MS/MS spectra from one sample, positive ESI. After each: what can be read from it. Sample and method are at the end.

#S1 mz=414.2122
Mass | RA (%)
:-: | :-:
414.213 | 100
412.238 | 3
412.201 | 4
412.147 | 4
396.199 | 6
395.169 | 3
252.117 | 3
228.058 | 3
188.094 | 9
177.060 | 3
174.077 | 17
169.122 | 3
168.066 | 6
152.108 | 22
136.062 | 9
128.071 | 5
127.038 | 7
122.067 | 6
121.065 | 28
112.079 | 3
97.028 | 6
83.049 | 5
Fragments with one fitting formula: 174.077 C8H8N5+, 169.122 C10H17O2+, 136.062 C5H6N5+, 128.071 C6H10NO2+, 121.065 C8H9O+, 97.028 C5H5O2+, 83.049 C5H7O+. Possible markers: 136.062 (protonated adenine). No confident formula. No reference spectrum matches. Retention 1.3 min.

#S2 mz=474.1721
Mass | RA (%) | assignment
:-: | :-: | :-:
474.173 | 70 | C20H24N7O7+ precursor
472.209 | 31 | 
472.140 | 13 | 
471.195 | 26 | 
345.130 | 47 | C15H17N6O4+
328.129 | 13 | C17H18N3O4+
327.119 | 61 | C15H15N6O3+
284.113 | 27 | 
265.067 | 14 | C9H9N6O4+
259.118 | 13 | 
259.094 | 19 | C11H11N6O2+
242.095 | 16 | 
234.094 | 14 | 
229.085 | 100 | C14H13O3+
214.069 | 13 | C7H10N4O4+•
207.138 | 16 | C13H19O2+
207.103 | 14 | C15H13N+•
207.068 | 14 | C14H9NO+•
203.069 | 14 | C10H9N3O2+•
145.048 | 12 | 
132.044 | 18 | C8H6NO+
129.101 | 12 | C6H13N2O+
[M+H]+ of C20H23N7O7; a weak lead is Folinic acid, Nc1nc(=O)c2c([nH]1)NCC(CNc1ccc(C(=O)NC(CCC(=O)O)C(=O)O)cc1)N2C=O or something close to it. This scan alone may not settle the call. Retention 1.4 min.
Chance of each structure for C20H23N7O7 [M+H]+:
  25% Folinic acid, Nc1nc(=O)c2c([nH]1)NCC(CNc1ccc(C(=O)NC(CCC(=O)O)C(=O)O)cc1)N2C=O
  19% 10-Formyltetrahydrofolate, Nc1nc2c(c(=O)[nH]1)NC(CN(C=O)c1ccc(C(=O)NC(CCC(=O)O)C(=O)O)cc1)CN2
  5% CN1C(=O)c2nc(N)nc(=O)n2CC1CNc1ccc(C(=O)NC(CCC(=O)O)C(=O)O)cc1
  51% something else

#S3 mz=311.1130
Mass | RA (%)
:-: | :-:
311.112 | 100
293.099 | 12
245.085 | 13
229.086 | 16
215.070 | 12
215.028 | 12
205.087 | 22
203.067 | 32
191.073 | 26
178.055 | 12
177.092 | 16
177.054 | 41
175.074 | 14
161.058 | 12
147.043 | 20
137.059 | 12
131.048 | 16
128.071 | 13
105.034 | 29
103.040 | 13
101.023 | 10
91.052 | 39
The ion is C15H19O7+. This scan alone may not settle the call. Retention 1.4 min.

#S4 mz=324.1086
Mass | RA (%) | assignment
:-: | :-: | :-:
324.107 | 2 | C15H18NO7+ precursor
322.142 | 7 | 
309.120 | 3 | 
308.113 | 12 | 
297.110 | 6 | 
290.107 | 5 | 
285.110 | 5 | 
281.078 | 8 | 
271.095 | 11 | 
255.069 | 4 | 
253.084 | 4 | 
241.052 | 3 | 
239.069 | 7 | 
236.094 | 13 | 
213.056 | 3 | 
203.034 | 3 | 
190.091 | 3 | 
177.054 | 4 | C10H9O3+
163.058 | 15 | 
162.055 | 100 | C9H8NO2+
145.049 | 3 | 
145.027 | 3 | 
Tentative composition C15H18NO7+. This scan alone may not settle the call. Retention 1.4 min.

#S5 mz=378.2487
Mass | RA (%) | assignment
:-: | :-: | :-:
378.249 | 17 | C18H36NO7+ precursor
362.250 | 16 | 
361.240 | 26 | 
360.238 | 100 | C18H34NO6+
358.219 | 8 | 
343.234 | 8 | 
342.228 | 56 | C18H32NO5+
324.218 | 12 | 
313.144 | 7 | 
233.025 | 6 | 
220.097 | 9 | 
218.117 | 28 | 
202.087 | 6 | C12H12NO2+
200.107 | 6 | C13H14NO+
174.092 | 6 | 
159.069 | 6 | 
147.045 | 5 | 
145.048 | 5 | 
128.043 | 6 | 
127.039 | 15 | C6H7O3+
105.035 | 5 | 
85.028 | 11 | C4H5O2+
Ion C18H36NO7+, likely [M+H]+ of C18H35NO7; structure open. Likely class: Pyrrolidines. Retention 1.4 min.

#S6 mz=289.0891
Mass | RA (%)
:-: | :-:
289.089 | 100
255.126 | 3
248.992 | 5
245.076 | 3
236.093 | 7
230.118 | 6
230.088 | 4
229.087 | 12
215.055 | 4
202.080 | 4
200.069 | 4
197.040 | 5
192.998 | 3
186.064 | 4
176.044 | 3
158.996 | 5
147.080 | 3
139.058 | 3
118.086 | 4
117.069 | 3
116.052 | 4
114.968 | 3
Fragments with one fitting formula: 118.086 C5H12NO2+. No confident formula. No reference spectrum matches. Retention 1.4 min.

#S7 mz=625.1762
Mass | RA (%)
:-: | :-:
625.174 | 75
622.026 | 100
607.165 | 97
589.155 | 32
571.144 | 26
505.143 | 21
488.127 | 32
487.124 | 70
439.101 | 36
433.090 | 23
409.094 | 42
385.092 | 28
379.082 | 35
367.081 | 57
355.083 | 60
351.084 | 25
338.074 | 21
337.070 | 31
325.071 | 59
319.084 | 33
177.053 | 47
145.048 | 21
The ion is C28H33O16+. This scan alone may not settle the call. Retention 1.4 min.

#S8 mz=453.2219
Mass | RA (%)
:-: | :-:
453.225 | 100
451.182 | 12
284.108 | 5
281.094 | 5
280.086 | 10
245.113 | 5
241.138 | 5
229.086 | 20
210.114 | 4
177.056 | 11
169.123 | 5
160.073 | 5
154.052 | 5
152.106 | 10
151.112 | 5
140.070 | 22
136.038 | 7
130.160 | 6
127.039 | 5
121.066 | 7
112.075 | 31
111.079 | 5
Fragments with one fitting formula: 140.070 C7H10NO2+, 112.075 C6H10NO+. No confident formula. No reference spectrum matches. Retention 1.4 min.

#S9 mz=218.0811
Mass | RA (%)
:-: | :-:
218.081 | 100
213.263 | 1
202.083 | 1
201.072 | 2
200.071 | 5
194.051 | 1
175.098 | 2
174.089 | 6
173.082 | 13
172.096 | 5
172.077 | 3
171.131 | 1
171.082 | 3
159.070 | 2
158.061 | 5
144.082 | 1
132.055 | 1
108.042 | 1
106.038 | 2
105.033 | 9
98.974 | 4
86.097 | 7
The ion is C12H12NO3+. Retention 1.4 min.

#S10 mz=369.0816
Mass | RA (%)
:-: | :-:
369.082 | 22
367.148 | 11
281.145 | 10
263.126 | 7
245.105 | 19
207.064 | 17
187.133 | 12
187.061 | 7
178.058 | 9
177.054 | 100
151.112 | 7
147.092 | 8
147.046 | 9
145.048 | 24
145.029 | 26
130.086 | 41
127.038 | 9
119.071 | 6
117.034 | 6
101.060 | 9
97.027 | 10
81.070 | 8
Tentative composition C16H17O10+. Retention 1.5 min.

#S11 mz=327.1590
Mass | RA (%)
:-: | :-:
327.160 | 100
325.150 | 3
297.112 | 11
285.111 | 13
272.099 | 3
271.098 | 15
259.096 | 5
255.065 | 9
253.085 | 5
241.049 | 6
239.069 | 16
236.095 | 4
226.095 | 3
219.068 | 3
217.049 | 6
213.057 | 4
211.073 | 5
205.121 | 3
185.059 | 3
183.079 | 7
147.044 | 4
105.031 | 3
Losses from the precursor: C3H6 to 285.111, C5H8 to 259.096, C3H9NO2 to 236.095. No confident formula. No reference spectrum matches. Retention 1.5 min.

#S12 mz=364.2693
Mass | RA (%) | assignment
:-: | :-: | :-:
364.269 | 17 | C18H38NO6+ precursor
362.255 | 3 | 
348.264 | 3 | 
347.263 | 16 | 
346.258 | 100 | C18H36NO5+
344.244 | 8 | 
328.250 | 8 | 
326.237 | 7 | 
310.234 | 4 | 
281.150 | 3 | 
245.100 | 11 | 
227.094 | 3 | 
204.103 | 5 | 
186.090 | 5 | 
171.103 | 3 | 
167.105 | 3 | 
145.050 | 6 | 
127.038 | 7 | 
119.084 | 4 | 
116.069 | 3 | 
99.082 | 3 | 
85.028 | 4 | C4H5O2+
Tentative composition C18H38NO6+. This scan alone may not settle the call. Retention 1.5 min.
Chance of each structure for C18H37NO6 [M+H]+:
  11% OCCCC(O)CCCCCCCCC(O)C1NC(CO)C(O)C1O
  89% something else

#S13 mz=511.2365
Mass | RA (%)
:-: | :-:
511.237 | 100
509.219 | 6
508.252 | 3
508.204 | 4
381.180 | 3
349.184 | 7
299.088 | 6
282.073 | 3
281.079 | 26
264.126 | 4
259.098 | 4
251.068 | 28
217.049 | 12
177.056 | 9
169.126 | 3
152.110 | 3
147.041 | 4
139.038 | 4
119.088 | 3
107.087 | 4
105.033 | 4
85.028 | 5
Losses from the precursor: C6H10O5 to 349.184. Fragments with one fitting formula: 85.028 C4H5O2+. No confident formula. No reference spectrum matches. Retention 1.5 min.

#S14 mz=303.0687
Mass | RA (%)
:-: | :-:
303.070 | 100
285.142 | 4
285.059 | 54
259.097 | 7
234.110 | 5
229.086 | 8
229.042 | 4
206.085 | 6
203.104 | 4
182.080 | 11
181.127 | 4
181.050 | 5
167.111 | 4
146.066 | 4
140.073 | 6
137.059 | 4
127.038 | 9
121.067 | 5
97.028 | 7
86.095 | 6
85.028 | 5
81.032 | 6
Losses from the precursor: C6H8O6 to 127.038. Fragments with one fitting formula: 85.028 C4H5O2+. No confident formula. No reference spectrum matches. Retention 1.6 min.

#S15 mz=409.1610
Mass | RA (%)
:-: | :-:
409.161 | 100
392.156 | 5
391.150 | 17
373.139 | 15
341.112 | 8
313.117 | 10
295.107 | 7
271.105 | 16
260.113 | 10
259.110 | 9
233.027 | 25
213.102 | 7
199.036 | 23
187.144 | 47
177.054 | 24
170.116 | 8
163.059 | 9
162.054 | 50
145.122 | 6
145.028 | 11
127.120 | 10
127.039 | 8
Losses from the precursor: H2O to 391.150, 2 H2O to 373.139. Fragments with one fitting formula: 145.122 C8H17O2+, 127.039 C6H7O3+. No confident formula. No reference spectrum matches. Retention 1.6 min.

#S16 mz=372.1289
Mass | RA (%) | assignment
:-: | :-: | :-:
372.131 | 36 | C16H22NO9+ precursor
327.163 | 5 | 
286.093 | 6 | 
269.090 | 7 | 
268.082 | 100 | 
251.072 | 15 | 
250.072 | 84 | C12H12NO5+
232.063 | 9 | 
202.056 | 4 | C4H12NO8+
177.055 | 8 | C10H9O3+
175.145 | 4 | 
147.044 | 25 | C9H7O2+
133.100 | 6 | C10H13+
127.038 | 9 | 
124.039 | 97 | C6H6NO2+
116.070 | 6 | C5H10NO2+
109.028 | 9 | C6H5O2+
107.033 | 4 | 
106.027 | 52 | 
97.029 | 8 | C5H5O2+
81.035 | 4 | 
78.033 | 5 | C5H4N+
Ion C16H22NO9+, likely [M+H]+ of C16H21NO9; structure open. Retention 1.6 min.
Chance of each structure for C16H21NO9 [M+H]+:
  13% CC(C)(OC1OC(COC(=O)c2cccnc2)C(O)C(O)C1O)C(=O)O (in silico)
  87% something else

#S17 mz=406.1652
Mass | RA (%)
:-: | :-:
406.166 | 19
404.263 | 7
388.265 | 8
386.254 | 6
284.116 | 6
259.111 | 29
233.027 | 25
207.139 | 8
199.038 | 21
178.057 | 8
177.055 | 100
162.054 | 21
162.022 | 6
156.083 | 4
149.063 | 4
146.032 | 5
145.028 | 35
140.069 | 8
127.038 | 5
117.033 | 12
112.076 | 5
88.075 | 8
Fragments with one fitting formula: 127.038 C6H7O3+, 88.075 C4H10NO+. No confident formula. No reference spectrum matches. Retention 1.6 min.

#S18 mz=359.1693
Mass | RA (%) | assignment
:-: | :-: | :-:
357.154 | 5 | 
357.115 | 13 | 
344.245 | 69 | 
344.135 | 4 | 
342.224 | 13 | 
341.179 | 8 | 
326.234 | 15 | 
306.201 | 5 | 
299.088 | 4 | 
290.213 | 5 | 
198.122 | 13 | 
197.117 | 100 | C11H17O3+
179.106 | 28 | C11H15O2+
177.057 | 5 | 
161.093 | 4 | 
143.085 | 4 | 
135.114 | 12 | 
133.101 | 11 | C10H13+
127.041 | 5 | 
107.086 | 9 | C8H11+
93.070 | 4 | 
85.027 | 11 | C4H5O2+
Ion C17H27O8+, likely [M+H]+ of C17H26O8; structure open. Retention 1.7 min.
Chance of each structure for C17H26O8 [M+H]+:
  39% CC1(C)CC(OC2OC(CO)C(O)C(O)C2O)CC2(C)OC(=O)C=C12
  61% something else

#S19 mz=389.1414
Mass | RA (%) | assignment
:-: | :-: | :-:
389.142 | 100 | C15H26NaO10+ precursor
387.164 | 2 | 
305.109 | 2 | 
304.108 | 9 | 
303.105 | 82 | C11H20NaO8+
285.095 | 3 | 
243.084 | 3 | 
207.139 | 4 | 
207.064 | 5 | C11H11O4+
177.055 | 10 | C10H9O3+
175.038 | 3 | 
145.027 | 3 | 
125.095 | 2 | 
124.076 | 5 | 
95.085 | 2 | 
Ion C15H26NaO10+, likely [M+Na]+ of C15H26O10; structure open. Retention 1.7 min.

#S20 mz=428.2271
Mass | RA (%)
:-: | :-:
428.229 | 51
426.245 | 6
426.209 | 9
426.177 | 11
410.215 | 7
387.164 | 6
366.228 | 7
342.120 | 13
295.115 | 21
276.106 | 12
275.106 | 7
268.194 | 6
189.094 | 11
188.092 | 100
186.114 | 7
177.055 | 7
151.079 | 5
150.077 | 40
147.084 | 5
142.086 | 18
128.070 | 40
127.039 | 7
Fragments with one fitting formula: 150.077 C6H8N5+, 142.086 C7H12NO2+, 128.070 C6H10NO2+, 127.039 C6H7O3+. No confident formula. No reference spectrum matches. Retention 1.7 min.

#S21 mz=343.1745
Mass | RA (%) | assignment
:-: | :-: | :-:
343.173 | 17 | C16H24N4NaO3+ precursor
307.152 | 7 | 
301.124 | 7 | 
251.107 | 5 | 
243.174 | 5 | 
195.108 | 5 | 
182.130 | 5 | 
181.124 | 35 | 
165.125 | 9 | C9H18NaO+
165.092 | 7 | 
164.114 | 14 | 
163.112 | 100 | C11H15O+
145.102 | 13 | 
145.053 | 7 | 
127.040 | 5 | C6H7O3+
126.064 | 9 | C3H9N3NaO+
125.061 | 10 | 
121.101 | 12 | C9H13+
109.064 | 5 | C7H9O+
97.028 | 7 | C5H5O2+
95.047 | 5 | C4H8NaO+
85.029 | 16 | C4H5O2+
Tentative composition C16H24N4NaO3+. This ion alone may not settle the call. Retention 1.7 min.

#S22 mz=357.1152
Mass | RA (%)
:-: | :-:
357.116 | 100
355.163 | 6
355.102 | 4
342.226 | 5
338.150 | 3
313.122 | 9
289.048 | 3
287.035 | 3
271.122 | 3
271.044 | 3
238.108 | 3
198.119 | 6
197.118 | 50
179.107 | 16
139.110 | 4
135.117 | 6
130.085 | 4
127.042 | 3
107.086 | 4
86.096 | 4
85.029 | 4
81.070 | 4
Tentative composition C14H22NaO9+. This scan alone may not settle the call. Retention 1.7 min.

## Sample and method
Organism: Citrus sinensis
Instrument: maXis 4G
Study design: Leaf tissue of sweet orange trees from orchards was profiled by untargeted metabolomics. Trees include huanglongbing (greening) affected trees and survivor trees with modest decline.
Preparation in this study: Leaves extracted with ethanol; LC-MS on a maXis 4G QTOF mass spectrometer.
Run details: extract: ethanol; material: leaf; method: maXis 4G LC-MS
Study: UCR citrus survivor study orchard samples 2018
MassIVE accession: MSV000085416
